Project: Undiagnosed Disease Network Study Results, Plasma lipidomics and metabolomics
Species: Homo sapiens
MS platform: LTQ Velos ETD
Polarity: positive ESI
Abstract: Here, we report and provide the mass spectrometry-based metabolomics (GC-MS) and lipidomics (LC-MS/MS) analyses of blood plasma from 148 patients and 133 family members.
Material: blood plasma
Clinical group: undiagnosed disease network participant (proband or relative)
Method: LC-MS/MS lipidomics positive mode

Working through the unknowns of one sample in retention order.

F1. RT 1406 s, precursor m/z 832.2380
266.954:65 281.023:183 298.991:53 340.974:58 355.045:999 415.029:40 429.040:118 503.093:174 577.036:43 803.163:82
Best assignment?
Reads as siloxane background ion. This scan alone may not settle the call.

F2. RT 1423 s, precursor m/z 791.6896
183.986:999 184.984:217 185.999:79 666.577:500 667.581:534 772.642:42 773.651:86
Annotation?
Best ion formula, uncertain: C45H94N2O6P+. The selected precursor is its M+2 isotope peak.

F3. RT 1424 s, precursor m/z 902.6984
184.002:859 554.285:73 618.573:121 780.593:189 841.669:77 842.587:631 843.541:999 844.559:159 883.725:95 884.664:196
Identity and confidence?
Best ion formula, uncertain: C54H97NO7P+. This scan alone may not settle the call.

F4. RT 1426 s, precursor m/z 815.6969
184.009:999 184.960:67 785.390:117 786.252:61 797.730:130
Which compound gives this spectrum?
Best ion formula, uncertain: C47H96N2O6P+. This scan alone may not settle the call. Some main peaks are unassigned, so the spectrum may be mixed.

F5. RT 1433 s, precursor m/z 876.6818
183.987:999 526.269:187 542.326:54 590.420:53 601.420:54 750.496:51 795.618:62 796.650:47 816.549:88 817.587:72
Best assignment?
Best ion formula, uncertain: C52H95NO7P+. This scan alone may not settle the call.

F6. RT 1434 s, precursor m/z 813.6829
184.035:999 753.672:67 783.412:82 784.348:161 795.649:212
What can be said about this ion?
Best ion formula, uncertain: C47H94N2O6P+. This scan alone may not settle the call.

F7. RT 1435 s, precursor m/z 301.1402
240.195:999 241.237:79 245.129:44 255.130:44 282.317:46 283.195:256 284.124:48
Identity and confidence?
The ion is C16H22NaO4+. Another ion of the same compound would help confirm this. Some main peaks are unassigned, so the spectrum may be mixed.

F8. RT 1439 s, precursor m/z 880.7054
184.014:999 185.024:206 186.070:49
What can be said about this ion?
Best ion formula, uncertain: C52H97NO7P+. The selected precursor is its M+2 isotope peak.
